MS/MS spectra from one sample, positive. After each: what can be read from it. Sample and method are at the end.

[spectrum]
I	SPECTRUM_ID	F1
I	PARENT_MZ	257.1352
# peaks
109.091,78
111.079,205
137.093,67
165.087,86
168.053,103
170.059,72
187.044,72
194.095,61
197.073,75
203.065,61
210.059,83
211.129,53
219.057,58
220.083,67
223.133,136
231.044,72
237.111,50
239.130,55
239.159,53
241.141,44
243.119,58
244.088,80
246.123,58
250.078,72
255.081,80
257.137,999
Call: Losses from the precursor: CH2O2 to 211.129, C6H10O4 to 111.079. No formula scored well. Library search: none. Retention time: 2.5 min.

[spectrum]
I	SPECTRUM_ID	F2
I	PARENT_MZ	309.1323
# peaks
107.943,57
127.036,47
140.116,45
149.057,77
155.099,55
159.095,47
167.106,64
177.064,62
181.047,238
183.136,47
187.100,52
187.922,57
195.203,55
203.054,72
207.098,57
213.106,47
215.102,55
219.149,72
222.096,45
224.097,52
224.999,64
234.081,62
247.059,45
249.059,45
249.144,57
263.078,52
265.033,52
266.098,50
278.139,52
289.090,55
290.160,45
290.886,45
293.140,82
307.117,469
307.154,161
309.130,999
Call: The ion is C14H22NaO6+. A better scan would help confirm this. Retention time: 2.5 min.

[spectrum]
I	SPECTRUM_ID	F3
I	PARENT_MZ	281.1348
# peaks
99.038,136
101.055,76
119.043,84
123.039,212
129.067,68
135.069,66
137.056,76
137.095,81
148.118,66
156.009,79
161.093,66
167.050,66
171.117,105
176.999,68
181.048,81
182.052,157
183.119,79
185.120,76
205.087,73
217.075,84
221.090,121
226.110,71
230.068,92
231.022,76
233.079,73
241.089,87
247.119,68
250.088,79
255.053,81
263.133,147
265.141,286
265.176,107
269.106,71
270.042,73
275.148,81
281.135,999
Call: Ion formula probably C15H21O5+. A better scan would help confirm this. Retention time: 2.6 min.

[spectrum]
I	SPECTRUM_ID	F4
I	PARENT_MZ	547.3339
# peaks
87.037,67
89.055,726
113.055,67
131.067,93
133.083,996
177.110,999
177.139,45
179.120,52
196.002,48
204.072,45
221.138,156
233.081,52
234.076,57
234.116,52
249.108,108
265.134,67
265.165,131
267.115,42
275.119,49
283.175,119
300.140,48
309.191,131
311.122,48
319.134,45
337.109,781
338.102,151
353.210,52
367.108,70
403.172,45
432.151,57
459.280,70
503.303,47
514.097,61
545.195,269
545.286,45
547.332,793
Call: Tentatively dodecaethylene glycol, OCCOCCOCCOCCOCCOCCOCCOCCOCCOCCOCCOCCO (C24H50O13, [M+H]+). Some main peaks are unassigned, so the spectrum may be mixed. Retention time: 2.6 min.

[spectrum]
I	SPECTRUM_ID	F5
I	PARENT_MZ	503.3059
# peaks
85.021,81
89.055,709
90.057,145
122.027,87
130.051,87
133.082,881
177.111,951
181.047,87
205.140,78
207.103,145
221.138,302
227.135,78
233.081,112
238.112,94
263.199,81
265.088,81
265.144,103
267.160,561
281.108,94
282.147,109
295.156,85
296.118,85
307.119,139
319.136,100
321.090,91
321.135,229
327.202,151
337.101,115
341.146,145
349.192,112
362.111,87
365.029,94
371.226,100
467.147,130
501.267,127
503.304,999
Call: [M+H]+ of C22H46O12, probably undecaethylene glycol, OCCOCCOCCOCCOCCOCCOCCOCCOCCOCCOCCO. Retention time: 2.6 min.

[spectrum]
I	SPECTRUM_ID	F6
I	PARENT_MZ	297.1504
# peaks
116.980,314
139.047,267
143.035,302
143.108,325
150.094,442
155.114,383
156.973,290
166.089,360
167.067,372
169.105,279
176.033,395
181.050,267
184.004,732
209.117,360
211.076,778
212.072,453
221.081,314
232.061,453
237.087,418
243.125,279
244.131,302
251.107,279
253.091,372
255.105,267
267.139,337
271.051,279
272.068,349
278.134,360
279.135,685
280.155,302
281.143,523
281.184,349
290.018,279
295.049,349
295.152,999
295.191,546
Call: Ion formula probably C19H21O3+. A better scan would help confirm this. Retention time: 2.5 min.

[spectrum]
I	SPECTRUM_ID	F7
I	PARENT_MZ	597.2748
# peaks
79.049,74
121.065,62 C8H9O+
123.076,53
143.068,67 C7H11O3+
147.100,51 C7H15O3+
171.115,79 C13H15+
181.047,100 C9H9O4+
181.111,53
193.127,68
199.114,142
207.143,97
211.132,222 C12H19O3+
217.121,311 C14H17O2+
218.126,142
235.131,420 C14H19O3+
236.089,56
253.142,999 C14H21O4+
267.152,70
271.155,216 C14H23O5+
272.159,60
280.114,73
281.134,450 C15H21O5+
283.150,298 C22H19+
284.155,53
289.163,828 C14H25O6+
290.169,95
292.092,62
337.102,423
353.193,88 C19H29O6+
356.658,62
365.131,142
381.153,68
397.221,63 C21H33O7+
418.215,56
470.275,60
595.247,56
Call: C26H45O15+; most likely C26H44O15 as [M+H]+. No structure assigned. Estimated probability 0.88. Retention time: 2.6 min.

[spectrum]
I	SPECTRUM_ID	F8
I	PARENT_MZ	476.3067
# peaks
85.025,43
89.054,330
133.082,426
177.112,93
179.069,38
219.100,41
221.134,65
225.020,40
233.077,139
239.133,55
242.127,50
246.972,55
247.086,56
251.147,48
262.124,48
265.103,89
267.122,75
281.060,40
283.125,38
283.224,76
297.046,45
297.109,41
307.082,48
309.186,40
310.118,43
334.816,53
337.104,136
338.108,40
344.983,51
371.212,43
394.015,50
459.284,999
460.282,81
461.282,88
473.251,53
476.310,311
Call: Ion formula probably C20H46NO11+. A better scan would help confirm this. Retention time: 2.5 min.

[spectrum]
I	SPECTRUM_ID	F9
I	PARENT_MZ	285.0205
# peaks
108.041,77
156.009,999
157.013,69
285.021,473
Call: [M+H]+ of C10H9ClN4O2S, probably Sulfachloropyridazine, Nc1ccc(S(=O)(=O)Nc2ccc(Cl)nn2)cc1. Estimated probability 0.89. Retention time: 2.6 min.
Ranked candidates for C10H9ClN4O2S [M+H]+: 89% Sulfachloropyridazine, Nc1ccc(S(=O)(=O)Nc2ccc(Cl)nn2)cc1 | 4% Sulfaclozine, Nc1ccc(S(=O)(=O)Nc2cncc(Cl)n2)cc1 | 7% not listed

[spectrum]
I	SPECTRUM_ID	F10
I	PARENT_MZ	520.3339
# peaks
89.055,166
131.063,112
133.083,651
140.040,54
177.110,394 C8H17O4+
178.113,98
200.100,63
219.110,66
221.137,144 C10H21O5+
236.106,52 C16H14NO+
251.122,52
263.130,54
265.145,59
265.167,95
267.163,252
275.089,76
277.067,83
277.112,56
279.113,88
281.130,64
283.172,142 C12H27O7+
337.062,49
337.108,298
338.117,69
343.106,49
343.143,54
415.255,68
431.146,54
447.116,52
457.224,52
460.279,57
501.013,61
503.306,972 C22H47O12+ (loss of NH3)
504.300,221 C21H46NO12+ (loss of CH4)
505.321,81
520.334,999 precursor
Call: Ion formula probably C22H50NO12+. Estimated probability 0.75. Retention time: 2.6 min.

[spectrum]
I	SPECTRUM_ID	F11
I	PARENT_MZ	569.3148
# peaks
156.008,20
189.084,5
233.112,8
249.111,130 C14H17O4+
250.116,6
251.119,9
265.091,5
267.120,26
281.135,7
283.159,10
285.022,83
286.028,9
287.019,37
288.027,7
293.133,7
310.133,5
311.088,5
323.141,9
327.146,6
337.105,10
340.040,5
345.132,10
381.195,8
389.871,7
496.177,8
506.178,7
506.685,6
523.666,6
526.137,7
569.313,999 precursor
Call: [M+Na]+ of C24H50O13, probably dodecaethylene glycol, OCCOCCOCCOCCOCCOCCOCCOCCOCCOCCOCCOCCO. Another ion of the same compound would help confirm this. Estimated probability 0.78. Retention time: 2.6 min.

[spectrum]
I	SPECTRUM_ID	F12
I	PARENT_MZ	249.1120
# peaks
96.042,14
115.051,15
128.151,26
131.086,19 C10H11+
143.087,27
145.063,17 C10H9O+
146.073,19
158.073,15
159.077,110
161.093,19
165.084,15
170.070,19
171.077,28
174.067,33
175.067,22
187.073,135 C12H11O2+ (loss of C2H6O2)
189.088,29 C12H13O2+ (loss of C2H4O2)
193.086,20 C11H13O3+ (loss of C3H4O)
197.012,15
199.070,51
201.065,14
203.068,29 C12H11O3+ (loss of C2H6O)
204.033,17
204.078,95
205.053,15
205.078,18
215.022,23
217.086,30 C13H13O3+ (loss of CH4O)
218.095,28
219.066,14 C12H11O4+ (loss of C2H6)
219.105,19
221.116,50 C13H17O3+ (loss of CO)
230.105,22
231.101,42 C14H15O3+ (loss of H2O)
233.094,30
249.112,999 precursor
Call: Ion formula probably C14H17O4+. Estimated probability 0.86. Retention time: 2.6 min.

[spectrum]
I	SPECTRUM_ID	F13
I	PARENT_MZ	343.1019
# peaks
81.027,66
105.023,89
109.024,50
145.049,40
149.125,60
155.069,80 C8H11O3+
161.096,40
163.073,593
164.073,108
169.081,41
181.024,45
181.048,999 C9H9O4+
182.050,98
183.097,66
190.122,58
199.055,116
201.096,43
206.086,70
207.066,50 C11H11O4+
231.052,65
235.075,46
237.096,55
250.100,50
260.136,53
271.089,43
288.083,46
298.193,51
305.095,48
308.155,43
309.114,43
325.102,50
326.103,50
341.118,45
341.161,88
341.191,171
343.104,65 precursor
Call: Tentatively COc1cc(C(=O)OCC2OC(O)C(O)C(O)C2O)cc(OC)c1O or a related isomer (C15H20O10, [M+H-H2O]+). A better scan would help confirm this. Estimated probability 0.51. Retention time: 2.5 min.
Ranked candidates for C15H20O10 [M+H-H2O]+: 34% COc1cc(C(=O)OCC2OC(O)C(O)C(O)C2O)cc(OC)c1O | 5% Benzoic acid + 1O, 2MeO, O-Hex, COc1cc(C(=O)OC2OC(CO)C(O)C(O)C2O)cc(OC)c1O | 61% not listed

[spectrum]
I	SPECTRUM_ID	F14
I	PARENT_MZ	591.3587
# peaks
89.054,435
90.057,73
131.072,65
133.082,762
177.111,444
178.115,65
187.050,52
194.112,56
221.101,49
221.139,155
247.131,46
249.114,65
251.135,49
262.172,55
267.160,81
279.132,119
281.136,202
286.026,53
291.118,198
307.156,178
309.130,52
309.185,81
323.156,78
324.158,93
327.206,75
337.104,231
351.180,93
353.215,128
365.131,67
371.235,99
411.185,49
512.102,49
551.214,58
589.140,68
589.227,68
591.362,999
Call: The ion is C26H55O14+. A better scan would help confirm this. Retention time: 2.6 min.

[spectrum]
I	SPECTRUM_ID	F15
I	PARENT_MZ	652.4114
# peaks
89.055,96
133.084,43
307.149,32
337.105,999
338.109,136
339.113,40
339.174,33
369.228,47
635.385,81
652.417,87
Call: Ion formula probably C28H62NO15+. Retention time: 2.7 min.

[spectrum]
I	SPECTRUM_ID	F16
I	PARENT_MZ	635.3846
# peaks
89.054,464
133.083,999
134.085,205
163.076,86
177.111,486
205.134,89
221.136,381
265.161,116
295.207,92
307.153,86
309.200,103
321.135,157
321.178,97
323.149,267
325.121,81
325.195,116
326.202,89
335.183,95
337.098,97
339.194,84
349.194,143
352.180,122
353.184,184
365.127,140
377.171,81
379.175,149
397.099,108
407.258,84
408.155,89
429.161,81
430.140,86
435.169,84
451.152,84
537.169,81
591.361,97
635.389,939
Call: The ion is C28H59O15+. A better scan would help confirm this. Retention time: 2.7 min.

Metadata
Source: Homo sapiens
Instrument: maXis
Material: skin
Clinical group: healthy
Title: DrugMetabolism
